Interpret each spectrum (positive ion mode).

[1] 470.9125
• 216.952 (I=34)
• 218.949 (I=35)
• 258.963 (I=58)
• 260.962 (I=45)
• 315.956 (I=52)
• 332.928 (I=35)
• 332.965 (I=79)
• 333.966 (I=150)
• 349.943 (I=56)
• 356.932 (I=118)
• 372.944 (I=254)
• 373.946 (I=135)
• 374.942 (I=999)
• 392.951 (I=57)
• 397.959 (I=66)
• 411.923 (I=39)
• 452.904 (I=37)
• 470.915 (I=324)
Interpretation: Reads as inorganic or metal-containing ion. Eluted at 105 s.

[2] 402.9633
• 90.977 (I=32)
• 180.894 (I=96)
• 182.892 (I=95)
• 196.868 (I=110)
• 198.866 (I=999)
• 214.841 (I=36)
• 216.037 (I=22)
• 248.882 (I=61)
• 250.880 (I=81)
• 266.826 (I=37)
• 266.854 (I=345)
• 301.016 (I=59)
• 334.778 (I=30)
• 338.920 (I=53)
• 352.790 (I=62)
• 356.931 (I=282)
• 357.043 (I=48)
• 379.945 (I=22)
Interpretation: Reads as inorganic or metal-containing ion. Eluted at 109 s.

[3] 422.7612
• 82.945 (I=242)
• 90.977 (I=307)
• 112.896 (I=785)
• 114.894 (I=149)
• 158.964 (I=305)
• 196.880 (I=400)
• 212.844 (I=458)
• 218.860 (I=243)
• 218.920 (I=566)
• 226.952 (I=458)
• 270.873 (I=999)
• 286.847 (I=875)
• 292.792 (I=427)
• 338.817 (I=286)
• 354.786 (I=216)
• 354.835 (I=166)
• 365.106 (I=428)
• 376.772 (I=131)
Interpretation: Reads as inorganic or metal-containing ion. Eluted at 110 s.

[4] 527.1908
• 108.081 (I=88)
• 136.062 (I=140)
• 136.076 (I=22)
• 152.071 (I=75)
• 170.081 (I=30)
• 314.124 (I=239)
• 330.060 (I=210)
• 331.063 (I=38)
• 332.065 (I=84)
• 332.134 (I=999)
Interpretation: By mass alone: 152.071 C8H10NO2+, 136.062 C5H6N5+, 108.081 C7H10N+. No confident formula. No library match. Eluted at 114 s.

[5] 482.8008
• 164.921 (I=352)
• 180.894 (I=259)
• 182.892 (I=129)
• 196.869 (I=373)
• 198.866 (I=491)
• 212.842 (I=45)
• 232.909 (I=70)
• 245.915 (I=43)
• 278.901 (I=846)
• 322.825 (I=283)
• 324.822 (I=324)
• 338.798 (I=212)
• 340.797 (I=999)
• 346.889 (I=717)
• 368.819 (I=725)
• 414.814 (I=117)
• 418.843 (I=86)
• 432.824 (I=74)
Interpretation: Reads as inorganic or metal-containing ion. Eluted at 109 s.

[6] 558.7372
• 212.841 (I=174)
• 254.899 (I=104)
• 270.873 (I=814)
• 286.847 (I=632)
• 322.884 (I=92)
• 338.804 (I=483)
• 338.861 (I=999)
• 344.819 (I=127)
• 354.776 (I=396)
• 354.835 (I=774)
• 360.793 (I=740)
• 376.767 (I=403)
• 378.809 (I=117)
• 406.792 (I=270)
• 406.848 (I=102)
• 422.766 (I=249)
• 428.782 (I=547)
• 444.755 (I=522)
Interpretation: Reads as inorganic or metal-containing ion. Eluted at 110 s.

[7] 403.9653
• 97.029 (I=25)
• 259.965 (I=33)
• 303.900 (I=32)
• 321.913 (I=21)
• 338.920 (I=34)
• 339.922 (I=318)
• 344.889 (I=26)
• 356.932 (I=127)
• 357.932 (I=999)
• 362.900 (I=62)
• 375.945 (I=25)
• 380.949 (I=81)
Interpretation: Reads as inorganic or metal-containing ion. Eluted at 108 s.

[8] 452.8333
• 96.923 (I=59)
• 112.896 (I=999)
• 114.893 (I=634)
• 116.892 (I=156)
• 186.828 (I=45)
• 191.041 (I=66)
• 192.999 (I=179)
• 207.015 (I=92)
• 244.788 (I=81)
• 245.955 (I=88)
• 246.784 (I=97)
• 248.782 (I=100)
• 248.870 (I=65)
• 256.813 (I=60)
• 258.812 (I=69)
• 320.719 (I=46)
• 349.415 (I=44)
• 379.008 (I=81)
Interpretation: Reads as inorganic or metal-containing ion. Eluted at 111 s.

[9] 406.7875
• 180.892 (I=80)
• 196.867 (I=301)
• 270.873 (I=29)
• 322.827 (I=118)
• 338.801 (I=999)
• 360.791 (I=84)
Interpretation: Reads as inorganic or metal-containing ion. Eluted at 110 s.

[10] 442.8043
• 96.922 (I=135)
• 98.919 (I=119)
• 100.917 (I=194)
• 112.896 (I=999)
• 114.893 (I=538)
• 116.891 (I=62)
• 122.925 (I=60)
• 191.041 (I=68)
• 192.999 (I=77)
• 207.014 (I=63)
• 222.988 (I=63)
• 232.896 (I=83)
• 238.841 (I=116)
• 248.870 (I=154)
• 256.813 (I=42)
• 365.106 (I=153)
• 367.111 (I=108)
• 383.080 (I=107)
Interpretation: Reads as inorganic or metal-containing ion. Eluted at 111 s.

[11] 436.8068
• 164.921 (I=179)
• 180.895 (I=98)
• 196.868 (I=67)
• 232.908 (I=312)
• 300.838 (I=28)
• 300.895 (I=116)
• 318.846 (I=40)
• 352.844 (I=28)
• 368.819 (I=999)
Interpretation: Reads as inorganic or metal-containing ion. Eluted at 109 s.

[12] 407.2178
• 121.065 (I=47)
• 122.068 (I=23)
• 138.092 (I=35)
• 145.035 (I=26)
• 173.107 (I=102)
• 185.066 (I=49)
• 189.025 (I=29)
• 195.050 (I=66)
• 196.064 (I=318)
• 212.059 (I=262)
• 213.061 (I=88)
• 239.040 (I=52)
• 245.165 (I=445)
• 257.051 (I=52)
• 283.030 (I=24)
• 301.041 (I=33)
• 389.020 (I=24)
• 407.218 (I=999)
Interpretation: Mass differences fit C6H10O5 to 245.165. By mass alone: 173.107 C11H13N2+, 138.092 C8H12NO+, 121.065 C8H9O+. Candidate ion formulas, none certain: C21H31N2O6+ 0.26. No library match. Eluted at 117 s.

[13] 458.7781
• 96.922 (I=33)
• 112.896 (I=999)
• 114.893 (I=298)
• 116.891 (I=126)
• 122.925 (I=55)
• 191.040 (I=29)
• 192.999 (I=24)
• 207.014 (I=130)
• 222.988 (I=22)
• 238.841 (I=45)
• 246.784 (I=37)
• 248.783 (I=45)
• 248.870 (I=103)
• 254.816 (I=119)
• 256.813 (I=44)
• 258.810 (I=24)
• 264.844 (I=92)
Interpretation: Reads as inorganic or metal-containing ion. Eluted at 111 s.

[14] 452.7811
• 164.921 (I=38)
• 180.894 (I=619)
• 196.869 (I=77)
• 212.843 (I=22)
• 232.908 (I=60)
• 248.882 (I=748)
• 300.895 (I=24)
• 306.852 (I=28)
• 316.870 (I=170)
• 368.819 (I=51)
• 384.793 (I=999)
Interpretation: Reads as inorganic or metal-containing ion. Eluted at 109 s.

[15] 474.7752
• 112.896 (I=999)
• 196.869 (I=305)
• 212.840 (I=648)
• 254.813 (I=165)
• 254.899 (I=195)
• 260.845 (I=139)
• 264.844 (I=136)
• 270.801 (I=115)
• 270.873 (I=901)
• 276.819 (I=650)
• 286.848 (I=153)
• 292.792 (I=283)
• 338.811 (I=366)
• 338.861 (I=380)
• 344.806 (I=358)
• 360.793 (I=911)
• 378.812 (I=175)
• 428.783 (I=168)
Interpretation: Reads as inorganic or metal-containing ion. Eluted at 110 s.

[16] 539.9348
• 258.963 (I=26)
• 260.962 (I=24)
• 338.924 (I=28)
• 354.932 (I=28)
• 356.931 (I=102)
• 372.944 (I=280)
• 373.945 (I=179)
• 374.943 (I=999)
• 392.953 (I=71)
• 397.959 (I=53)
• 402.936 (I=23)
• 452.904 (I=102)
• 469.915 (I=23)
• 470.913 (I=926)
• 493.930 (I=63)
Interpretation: Reads as inorganic or metal-containing ion. Eluted at 105 s.

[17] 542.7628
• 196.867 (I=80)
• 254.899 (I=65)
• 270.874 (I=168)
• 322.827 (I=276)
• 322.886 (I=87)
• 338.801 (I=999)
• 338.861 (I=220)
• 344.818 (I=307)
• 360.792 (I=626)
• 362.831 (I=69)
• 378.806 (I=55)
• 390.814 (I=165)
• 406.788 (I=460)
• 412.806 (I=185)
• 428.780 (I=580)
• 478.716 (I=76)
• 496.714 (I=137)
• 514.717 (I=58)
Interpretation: Tentative composition C12H6Cl6NaO6S2+. Eluted at 110 s.
Peak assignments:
m/z 338.801 C7Cl5O3S+
m/z 338.861 C11H3Cl4O2S+
m/z 360.792 C8Cl6NaO2+ (loss of C4H6O4S2)
m/z 378.806 C10HCl6O3+ (loss of C2H5NaO3S2)
m/z 406.788 C8HCl5NaO5S+ (loss of C4H5ClOS)

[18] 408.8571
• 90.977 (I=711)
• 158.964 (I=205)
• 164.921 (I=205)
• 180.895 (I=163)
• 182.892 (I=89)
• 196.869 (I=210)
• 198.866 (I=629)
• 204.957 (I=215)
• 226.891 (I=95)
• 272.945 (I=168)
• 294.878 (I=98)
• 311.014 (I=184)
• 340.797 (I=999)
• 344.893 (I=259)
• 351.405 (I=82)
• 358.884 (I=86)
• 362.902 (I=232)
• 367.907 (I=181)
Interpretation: Reads as inorganic or metal-containing ion. Eluted at 108 s.

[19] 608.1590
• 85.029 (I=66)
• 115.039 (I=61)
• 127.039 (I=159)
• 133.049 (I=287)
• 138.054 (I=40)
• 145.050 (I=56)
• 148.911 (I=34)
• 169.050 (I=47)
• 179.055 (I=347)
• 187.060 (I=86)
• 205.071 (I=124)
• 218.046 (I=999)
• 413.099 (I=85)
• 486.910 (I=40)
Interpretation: Candidate ion formulas, none certain: C25H31NNaO15+ 0.82. The first would be C25H31NO15 as [M+Na]+. Assuming C25H31NNaO15+: main product ions: 218.046 C11H8NO4+, 205.071 C8H13O6+, 187.060 C8H11O5+, 179.055 C6H11O6+, 169.050 C8H9O4+, 145.050 C6H9O4+, 138.054 C5H9NNaO2+, 133.049 C5H9O4+, 127.039 C6H7O3+, 115.039 C5H7O3+, 85.029 C4H5O2+. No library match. Eluted at 116 s.

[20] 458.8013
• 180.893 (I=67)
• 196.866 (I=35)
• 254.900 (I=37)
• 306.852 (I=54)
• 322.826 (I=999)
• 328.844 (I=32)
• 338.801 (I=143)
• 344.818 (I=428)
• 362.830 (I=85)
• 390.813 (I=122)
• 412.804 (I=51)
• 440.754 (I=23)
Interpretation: Reads as inorganic or metal-containing ion. Eluted at 110 s.

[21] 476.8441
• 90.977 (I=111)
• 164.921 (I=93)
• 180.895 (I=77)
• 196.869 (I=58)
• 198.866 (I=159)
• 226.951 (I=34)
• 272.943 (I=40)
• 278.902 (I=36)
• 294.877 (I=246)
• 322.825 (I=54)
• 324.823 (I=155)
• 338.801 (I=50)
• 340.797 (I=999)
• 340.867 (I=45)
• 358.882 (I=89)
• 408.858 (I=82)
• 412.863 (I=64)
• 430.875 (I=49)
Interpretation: Reads as inorganic or metal-containing ion. Eluted at 109 s.

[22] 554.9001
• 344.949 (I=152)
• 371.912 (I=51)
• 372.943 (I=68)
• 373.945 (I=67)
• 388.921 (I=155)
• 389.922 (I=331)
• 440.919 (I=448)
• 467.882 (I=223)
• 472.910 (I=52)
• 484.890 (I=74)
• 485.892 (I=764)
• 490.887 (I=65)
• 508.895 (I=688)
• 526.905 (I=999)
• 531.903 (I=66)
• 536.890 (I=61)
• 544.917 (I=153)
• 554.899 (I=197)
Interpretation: Reads as inorganic or metal-containing ion. Eluted at 105 s.

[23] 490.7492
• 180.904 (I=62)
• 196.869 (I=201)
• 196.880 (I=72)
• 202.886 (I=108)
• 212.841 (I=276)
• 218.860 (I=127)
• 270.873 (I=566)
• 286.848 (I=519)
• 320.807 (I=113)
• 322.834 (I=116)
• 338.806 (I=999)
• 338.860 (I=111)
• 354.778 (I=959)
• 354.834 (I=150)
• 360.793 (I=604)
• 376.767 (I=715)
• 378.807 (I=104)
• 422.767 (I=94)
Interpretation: Reads as inorganic or metal-containing ion. Eluted at 110 s.

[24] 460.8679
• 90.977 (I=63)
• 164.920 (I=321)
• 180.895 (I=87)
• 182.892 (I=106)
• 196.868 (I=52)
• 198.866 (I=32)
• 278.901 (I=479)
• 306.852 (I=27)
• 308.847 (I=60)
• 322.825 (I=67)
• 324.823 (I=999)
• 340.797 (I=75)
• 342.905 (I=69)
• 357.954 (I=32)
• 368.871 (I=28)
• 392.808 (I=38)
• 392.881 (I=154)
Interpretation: Reads as inorganic or metal-containing ion. Eluted at 109 s.

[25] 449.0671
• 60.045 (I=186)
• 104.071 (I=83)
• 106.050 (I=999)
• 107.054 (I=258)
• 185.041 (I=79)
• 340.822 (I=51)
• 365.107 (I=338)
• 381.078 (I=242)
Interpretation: By mass alone: 106.050 C3H8NO3+, 104.071 C4H10NO2+. No confident formula. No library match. Eluted at 112 s.

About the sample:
Organism listed for the study: Viridiplantae
Instrument: Orbitrap Fusion
Setting: botanical garden, adult live plants
Project: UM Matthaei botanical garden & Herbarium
Tags: Plant peptides
Accession: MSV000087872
